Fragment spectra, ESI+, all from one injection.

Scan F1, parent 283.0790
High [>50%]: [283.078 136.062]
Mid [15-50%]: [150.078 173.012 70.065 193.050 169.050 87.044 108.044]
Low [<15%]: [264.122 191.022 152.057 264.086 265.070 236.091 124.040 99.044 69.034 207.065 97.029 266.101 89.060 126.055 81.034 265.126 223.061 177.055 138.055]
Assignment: Losses from the precursor: H2O to 265.070. Small ions: 126.055 C6H8NO2+, 124.040 C6H6NO2+, 99.044 C5H7O2+, 97.029 C5H5O2+, 89.060 C4H9O2+, 87.044 C4H7O2+, 81.034 C5H5O+, 70.065 C4H8N+, 69.034 C4H5O+. No formula scored well. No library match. RT = 0.4 min

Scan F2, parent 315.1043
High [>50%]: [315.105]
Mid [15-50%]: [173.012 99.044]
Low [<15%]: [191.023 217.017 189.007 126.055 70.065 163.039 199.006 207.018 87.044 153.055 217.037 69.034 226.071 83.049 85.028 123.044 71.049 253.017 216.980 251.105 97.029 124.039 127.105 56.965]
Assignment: Small ions: 153.055 C8H9O3+, 123.044 C7H7O2+, 97.029 C5H5O2+, 87.044 C4H7O2+, 85.028 C4H5O2+, 83.049 C5H7O+, 71.049 C4H7O+, 70.065 C4H8N+, 69.034 C4H5O+. No formula scored well. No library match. RT = 0.4 min

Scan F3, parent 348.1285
High [>50%]: [348.132 [C15H18N5O5+ (precursor)] 303.108 [C14H15N4O4+] 216.088 [C10H10N5O+]]
Mid [15-50%]: [203.093 [C10H11N4O+] 176.082 [C9H10N3O+] 214.061 [C11H8N3O2+] 188.082 [C10H10N3O+] 173.012]
Low [<15%]: [277.093 [C12H13N4O4+] 259.083 [C12H11N4O3+] 231.087 [C11H11N4O2+] 104.107 189.007 191.022 303.139 217.072 [C10H9N4O2+] 97.028 [C5H5O2+] 158.081 [C7H12NO3+] 186.114 208.079 179.094 199.061 262.108 123.044 [C7H7O2+] 85.029 [C4H5O2+] 230.082 [C13H12NO3+] 291.144 70.066 [C4H8N+]]
Assignment: Likely Kinetin Riboside, OCC1OC(n2cnc3c(NCc4ccco4)ncnc32)C(O)C1O or a close isomer (C15H17N5O5, [M+H]+). RT = 0.4 min.
Chance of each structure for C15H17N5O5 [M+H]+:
- Kinetin Riboside, OCC1OC(n2cnc3c(NCc4ccco4)ncnc32)C(O)C1O 46%
- CC#Cc1nc(N)c2c(C(N)=O)cn(C3OC(CO)C(O)C3O)c2n1 6%
- none of these 48%

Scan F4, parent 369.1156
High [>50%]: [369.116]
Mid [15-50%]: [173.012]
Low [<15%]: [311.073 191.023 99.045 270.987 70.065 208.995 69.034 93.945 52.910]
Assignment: Small ions: 99.045 C5H7O2+, 70.065 C4H8N+, 69.034 C4H5O+. No formula scored well. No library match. RT = 0.4 min

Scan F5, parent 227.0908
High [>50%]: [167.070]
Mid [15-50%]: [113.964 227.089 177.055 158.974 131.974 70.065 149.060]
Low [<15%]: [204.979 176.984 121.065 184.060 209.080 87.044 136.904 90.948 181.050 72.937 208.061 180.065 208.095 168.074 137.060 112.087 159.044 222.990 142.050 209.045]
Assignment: Losses from the precursor: C2H4O2 to 167.070. Small ions: 121.065 C8H9O+, 87.044 C4H7O2+, 70.065 C4H8N+. No formula scored well. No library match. RT = 0.4 min

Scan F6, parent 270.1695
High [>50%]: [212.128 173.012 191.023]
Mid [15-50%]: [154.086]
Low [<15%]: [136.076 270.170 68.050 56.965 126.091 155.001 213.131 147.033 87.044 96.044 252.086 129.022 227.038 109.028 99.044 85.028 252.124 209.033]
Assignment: Small ions: 154.086 C8H12NO2+, 136.076 C8H10NO+, 68.050 C4H6N+. No formula scored well. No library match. RT = 0.5 min

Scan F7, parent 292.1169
High [>50%]: [122.060 [C7H8NO+] 292.118 [C15H18NO5+ (precursor)]]
Mid [15-50%]: [220.006 123.069 [C7H9NO+•] 260.091 [C14H14NO4+] 171.065 [C8H11O4+] 214.965]
Low [<15%]: [274.108 [C15H16NO4+] 196.991 140.070 [C7H10NO2+] 97.029 [C5H5O2+] 238.015 277.095 144.102 [C7H14NO2+] 215.000 139.039 [C7H7O3+] 81.034 [C5H5O+] 196.953 219.970 123.044 168.958 246.112 87.044 153.055 69.034 90.948 130.087 246.075]
Assignment: Ion formula C15H18NO5+; adduct and structure open. A better scan would help confirm this. RT = 0.5 min

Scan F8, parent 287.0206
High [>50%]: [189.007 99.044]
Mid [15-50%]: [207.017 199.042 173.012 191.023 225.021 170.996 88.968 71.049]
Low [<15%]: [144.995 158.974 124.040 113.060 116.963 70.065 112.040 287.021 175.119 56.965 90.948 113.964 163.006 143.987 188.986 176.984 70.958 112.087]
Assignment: Small ions: 113.060 C6H9O2+, 99.044 C5H7O2+, 71.049 C4H7O+, 70.065 C4H8N+. No formula scored well. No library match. RT = 0.5 min

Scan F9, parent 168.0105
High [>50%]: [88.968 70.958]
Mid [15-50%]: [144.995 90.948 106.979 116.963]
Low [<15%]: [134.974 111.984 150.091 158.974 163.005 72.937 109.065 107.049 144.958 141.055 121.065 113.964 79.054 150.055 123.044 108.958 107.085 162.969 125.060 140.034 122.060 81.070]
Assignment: Reads as iron adduct ion (FeC6H10NO+). RT = 0.5 min

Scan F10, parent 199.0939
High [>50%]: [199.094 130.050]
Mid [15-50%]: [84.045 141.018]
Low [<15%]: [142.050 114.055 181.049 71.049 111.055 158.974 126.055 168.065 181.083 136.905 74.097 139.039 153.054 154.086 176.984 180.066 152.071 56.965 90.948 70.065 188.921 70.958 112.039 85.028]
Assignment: Ion formula probably C8H16NaO4+. Another ion of the same compound would help confirm this. Much of the strong signal is not assigned to this ion. RT = 0.5 min

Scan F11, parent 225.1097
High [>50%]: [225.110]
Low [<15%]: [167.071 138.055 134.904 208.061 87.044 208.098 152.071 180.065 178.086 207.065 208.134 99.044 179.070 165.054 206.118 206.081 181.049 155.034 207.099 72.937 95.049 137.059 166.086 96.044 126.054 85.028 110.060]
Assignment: Ion formula probably C10H18NaO4+. The call may need more than this one scan. RT = 0.5 min

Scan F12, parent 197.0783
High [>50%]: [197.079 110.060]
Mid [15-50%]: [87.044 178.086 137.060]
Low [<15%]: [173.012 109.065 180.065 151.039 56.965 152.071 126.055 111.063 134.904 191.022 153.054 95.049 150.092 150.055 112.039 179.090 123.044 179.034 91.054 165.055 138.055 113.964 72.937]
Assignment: Ion formula probably C8H14NaO4+. Another ion of the same compound would help confirm this. RT = 0.5 min

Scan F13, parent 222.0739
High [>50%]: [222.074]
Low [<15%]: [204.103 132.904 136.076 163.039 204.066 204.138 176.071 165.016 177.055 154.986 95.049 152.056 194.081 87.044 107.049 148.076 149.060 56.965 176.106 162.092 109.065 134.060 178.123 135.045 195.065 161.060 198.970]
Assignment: Ion formula probably C9H13NNaO4+. Another ion of the same compound would help confirm this. RT = 0.5 min

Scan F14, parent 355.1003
High [>50%]: [205.047 [C9H10NaO4+] 355.101 [C14H20NaO9+ (precursor)]]
Mid [15-50%]: [266.075 [C11H15NaO6+•]]
Low [<15%]: [85.065 [C5H9O+] 112.086 137.061 [C8H9O2+] 173.012 224.104 70.065 95.049 [C6H7O+] 60.079 70.928]
Assignment: C14H20NaO9+; most likely C14H20O9 as [M+Na]+. No structure assigned. Likely class: Organooxygen compounds. A better scan would help confirm this. RT = 0.5 min.
Chance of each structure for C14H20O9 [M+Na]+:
- Koaburaside, COc1cc(OC2OC(CO)C(O)C(O)C2O)cc(OC)c1O 9%
- Leonuriside A, COc1cc(O)cc(OC)c1OC1OC(CO)C(O)C(O)C1O 5%
- none of these 86%

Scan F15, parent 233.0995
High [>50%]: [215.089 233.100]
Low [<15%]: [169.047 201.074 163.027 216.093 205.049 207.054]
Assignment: Losses from the precursor: H2O to 215.089. Formula candidates: C8H18NaO6+ 0.39; C14H17OS+ 0.35. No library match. RT = 0.5 min

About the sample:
Acquired on: Q Exactive
Method: C18 RP-UHPLC Q Exactive positive
Run type: blank
Study: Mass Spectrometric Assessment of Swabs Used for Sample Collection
Keywords: Swab, metabolomics, GNPS, feces
Accession: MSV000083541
